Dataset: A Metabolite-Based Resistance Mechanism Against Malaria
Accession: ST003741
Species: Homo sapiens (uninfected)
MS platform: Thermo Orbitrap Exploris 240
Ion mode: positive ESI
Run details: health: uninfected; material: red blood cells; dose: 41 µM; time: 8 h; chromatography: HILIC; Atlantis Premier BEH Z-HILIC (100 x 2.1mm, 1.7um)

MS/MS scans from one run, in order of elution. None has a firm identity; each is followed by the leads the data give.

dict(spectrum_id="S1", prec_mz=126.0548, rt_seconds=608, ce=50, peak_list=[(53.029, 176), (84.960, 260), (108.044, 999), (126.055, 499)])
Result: C6H8NO2+; most likely C6H7NO2 as [M+H]+. No structure assigned. Estimated probability 0.78. The spectrum may be mixed.
Peak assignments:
108.044: C6H6NO+ loss of H2O
126.055: precursor

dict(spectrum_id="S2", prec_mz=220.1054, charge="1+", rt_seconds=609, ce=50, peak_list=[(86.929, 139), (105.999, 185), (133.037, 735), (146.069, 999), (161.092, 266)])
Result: Tentatively Hercynine, C[N+](C)(C)C(Cc1cnc[nH]1)C(=O)[O-] (C9H15N3O2, [M+Na]+). Likely class: Carboxylic acids and derivatives. Estimated probability 0.55.
Candidates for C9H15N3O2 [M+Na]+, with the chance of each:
Hercynine, C[N+](C)(C)C(Cc1cnc[nH]1)C(=O)[O-] (55%)
something else (45%)
Peak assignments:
133.037: C5H6N2NaO+ loss of C4H9NO
146.069: C6H9N3Na+ loss of C3H6O2

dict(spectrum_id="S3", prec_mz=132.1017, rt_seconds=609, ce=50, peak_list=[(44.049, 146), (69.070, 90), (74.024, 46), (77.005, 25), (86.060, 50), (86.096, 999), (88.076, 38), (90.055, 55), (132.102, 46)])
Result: Likely Leucine, CC(C)CC(N)C(=O)O or a close isomer (C6H13NO2, [M+H]+). Likely class: Carboxylic acids and derivatives. Estimated probability 0.81.
Candidates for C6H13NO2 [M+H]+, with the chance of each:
Leucine, CC(C)CC(N)C(=O)O (81%)
something else (19%)
Peak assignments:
44.049: C2H6N+ loss of C4H8O2
69.070: C5H9+ loss of CH5NO2
74.024: C2H4NO2+ loss of C4H10
86.060: C4H8NO+ loss of C2H6O
86.096: C5H12N+ loss of CH2O2
90.055: C3H8NO2+ loss of C3H6
132.102: precursor

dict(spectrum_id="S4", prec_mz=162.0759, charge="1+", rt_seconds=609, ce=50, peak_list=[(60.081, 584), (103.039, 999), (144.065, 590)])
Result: C6H12NO4+; most likely C6H11NO4 as [M+H]+. No structure assigned. Estimated probability 0.75. The spectrum may be mixed.
Peak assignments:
60.081: C3H10N+ loss of C3H2O4
103.039: C4H7O3+ loss of C2H5NO
144.065: C6H10NO3+ loss of H2O

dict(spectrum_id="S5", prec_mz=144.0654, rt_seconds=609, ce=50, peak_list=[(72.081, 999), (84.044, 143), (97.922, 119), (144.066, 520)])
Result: C6H10NO3+; most likely C6H9NO3 as [M+H]+. No structure assigned. Estimated probability 0.84. The spectrum may be mixed.
Candidates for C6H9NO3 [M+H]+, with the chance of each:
Trimethadione, CN1C(=O)OC(C)(C)C1=O (41%)
3-amino-3,4-dimethyloxolane-2,5-dione, CC1C(=O)OC(=O)C1(C)N (3%)
something else (56%)
Peak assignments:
72.081: C4H10N+ loss of C2O3
84.044: C4H6NO+ loss of C2H4O2
144.066: precursor

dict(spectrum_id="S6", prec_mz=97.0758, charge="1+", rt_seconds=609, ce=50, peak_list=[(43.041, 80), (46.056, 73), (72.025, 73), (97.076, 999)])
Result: Ion formula probably C5H9N2+.

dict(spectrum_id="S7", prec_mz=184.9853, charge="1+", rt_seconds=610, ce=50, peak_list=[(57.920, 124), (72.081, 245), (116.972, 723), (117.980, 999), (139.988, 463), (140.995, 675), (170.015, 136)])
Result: Likely inorganic or metal-containing ion. Estimated probability 0.80.

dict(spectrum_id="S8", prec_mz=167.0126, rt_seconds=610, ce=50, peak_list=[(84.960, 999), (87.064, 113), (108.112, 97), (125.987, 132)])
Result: Likely inorganic or metal-containing ion. Estimated probability 0.65.

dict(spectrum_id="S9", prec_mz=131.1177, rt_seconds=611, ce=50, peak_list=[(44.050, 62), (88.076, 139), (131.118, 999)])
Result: C6H15N2O+; most likely C6H14N2O as [M+H]+. No structure assigned. A better scan would help confirm this. Estimated probability 0.71.
Peak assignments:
44.050: C2H6N+ loss of C4H9NO
88.076: C4H10NO+ loss of C2H5N
131.118: precursor

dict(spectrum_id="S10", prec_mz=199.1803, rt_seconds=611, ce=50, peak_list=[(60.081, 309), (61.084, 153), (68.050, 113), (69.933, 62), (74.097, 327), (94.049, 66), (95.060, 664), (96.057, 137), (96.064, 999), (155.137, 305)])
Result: Ion formula probably C11H23N2O+. Estimated probability 0.54. The spectrum may be mixed.
Peak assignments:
60.081: C3H10N+ loss of C8H13NO
68.050: C4H6N+ loss of C7H17NO
74.097: C4H12N+ loss of C7H11NO
95.060: C5H7N2+ loss of C6H16O

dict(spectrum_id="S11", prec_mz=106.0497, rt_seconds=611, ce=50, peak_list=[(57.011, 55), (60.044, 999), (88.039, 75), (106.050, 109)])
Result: C3H8NO3+; most likely C3H7NO3 as [M+H]+. No structure assigned. Likely class: Carboxylic acids and derivatives. Estimated probability 0.85.
Candidates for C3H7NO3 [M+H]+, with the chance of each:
SERINE, NC(CO)C(=O)O (43%)
N,2-dihydroxy-N-methylacetamide, CN(O)C(=O)CO (in silico) (3%)
something else (54%)
Peak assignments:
60.044: C2H6NO+ loss of CH2O2
88.039: C3H6NO2+ loss of H2O
106.050: precursor

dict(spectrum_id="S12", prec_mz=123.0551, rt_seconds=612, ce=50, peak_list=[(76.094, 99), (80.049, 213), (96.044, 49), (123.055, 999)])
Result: C6H7N2O+; most likely C6H6N2O as [M+H]+. No structure assigned. Estimated probability 0.83.
Candidates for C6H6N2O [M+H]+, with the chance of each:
Nicotinamide, NC(=O)c1cccnc1 (49%)
Isonicotinamide, NC(=O)c1ccncc1 (14%)
CC1=NNC(=O)C12C=C2 (in silico) (3%)
something else (34%)
Peak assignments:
80.049: C5H6N+ loss of HNCO
96.044: C5H6NO+ loss of HCN
123.055: precursor

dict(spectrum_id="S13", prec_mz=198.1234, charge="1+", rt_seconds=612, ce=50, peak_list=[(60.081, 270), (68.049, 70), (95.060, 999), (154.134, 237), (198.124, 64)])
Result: Likely Hercynine, C[N+](C)(C)C(Cc1cnc[nH]1)C(=O)[O-] (C9H15N3O2, [M+H]+). Likely class: Carboxylic acids and derivatives. Estimated probability 0.71.
Candidates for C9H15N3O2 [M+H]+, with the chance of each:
Hercynine, C[N+](C)(C)C(Cc1cnc[nH]1)C(=O)[O-] (71%)
something else (29%)
Peak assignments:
60.081: C3H10N+ protonated trimethylamine
68.049: C4H6N+ loss of C5H10N2O2
95.060: C5H7N2+ loss of C4H9NO2
154.134: C8H16N3+ loss of CO2
198.124: precursor

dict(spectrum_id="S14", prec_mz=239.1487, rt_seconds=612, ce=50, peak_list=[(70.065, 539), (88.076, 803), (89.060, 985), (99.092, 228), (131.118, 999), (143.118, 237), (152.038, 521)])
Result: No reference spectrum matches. No formula scored well. Fragments with one fitting formula: 143.118 C7H15N2O+, 131.118 C6H15N2O+, 99.092 C5H11N2+, 89.060 C4H9O2+, 88.076 C4H10NO+, 70.065 C4H8N+. Often a marker: 89.060 (polyethylene glycol unit), 70.065 (proline immonium); isomers are possible. The spectrum may be mixed.

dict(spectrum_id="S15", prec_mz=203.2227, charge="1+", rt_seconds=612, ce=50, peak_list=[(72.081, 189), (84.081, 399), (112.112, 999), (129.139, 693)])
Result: Best structure, with high confidence: Spermine, NCCCNCCCCNCCCN (C10H26N4, [M+H]+). Likely class: Organonitrogen compounds. Estimated probability 0.93.
Candidates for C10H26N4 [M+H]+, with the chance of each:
Spermine, NCCCNCCCCNCCCN (93%)
something else (7%)
Peak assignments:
72.081: C4H10N+ loss of C6H17N3
84.081: C5H10N+ loss of C5H17N3
129.139: C7H17N2+ from *CCCCNCCCN

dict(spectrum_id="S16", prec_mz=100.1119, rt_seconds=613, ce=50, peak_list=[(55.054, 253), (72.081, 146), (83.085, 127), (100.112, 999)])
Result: C6H14N+; most likely C6H13N as [M+H]+. No structure assigned. Likely class: Organonitrogen compounds. Estimated probability 0.88.
Candidates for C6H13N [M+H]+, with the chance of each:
Cyclohexylamine, NC1CCCCC1 (12%)
2,2,3,3-tetramethylaziridine, CC1(C)NC1(C)C (4%)
something else (84%)
Peak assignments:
55.054: C4H7+ loss of C2H7N
72.081: C4H10N+ loss of C2H4
83.085: C6H11+ loss of NH3
100.112: precursor

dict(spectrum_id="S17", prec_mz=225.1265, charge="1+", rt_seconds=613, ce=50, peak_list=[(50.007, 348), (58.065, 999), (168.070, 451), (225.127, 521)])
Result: C8H21N2O3S+; most likely C8H20N2O3S as [M+H]+. No structure assigned. A better scan would help confirm this. Estimated probability 0.78.
Peak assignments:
58.065: C3H8N+ loss of C5H13NO3S
225.127: precursor

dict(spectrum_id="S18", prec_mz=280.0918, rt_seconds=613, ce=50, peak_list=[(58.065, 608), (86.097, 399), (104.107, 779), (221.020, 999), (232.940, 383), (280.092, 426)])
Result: Ion formula probably C8H20NNaO6P+. Likely class: Glycerophospholipids. A better scan would help confirm this. Estimated probability 0.90.
Peak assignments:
58.065: C3H8N+
86.097: C5H12N+ loss of C3H8NaO6P
104.107: C5H14NO+ loss of C3H6NaO5P
280.092: precursor

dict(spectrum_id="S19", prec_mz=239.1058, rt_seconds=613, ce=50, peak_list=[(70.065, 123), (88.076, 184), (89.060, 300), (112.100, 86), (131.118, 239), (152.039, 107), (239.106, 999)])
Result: Likely 4-(2-Hydroxyethyl)-1-piperazineethanesulfonic acid, O=S(=O)(O)CCN1CCN(CCO)CC1 (C8H18N2O4S, [M+H]+). Likely class: Diazinanes. Estimated probability 0.86.
Candidates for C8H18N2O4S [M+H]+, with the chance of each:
4-(2-Hydroxyethyl)-1-piperazineethanesulfonic acid, O=S(=O)(O)CCN1CCN(CCO)CC1 (86%)
something else (14%)
Peak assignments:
70.065: C4H8N+ loss of C4H11NO4S
88.076: C4H10NO+ loss of C4H9NO3S
89.060: C4H9O2+ loss of C4H10N2O2S
131.118: C6H15N2O+ from *N1CCN(CCO)CC1
239.106: precursor
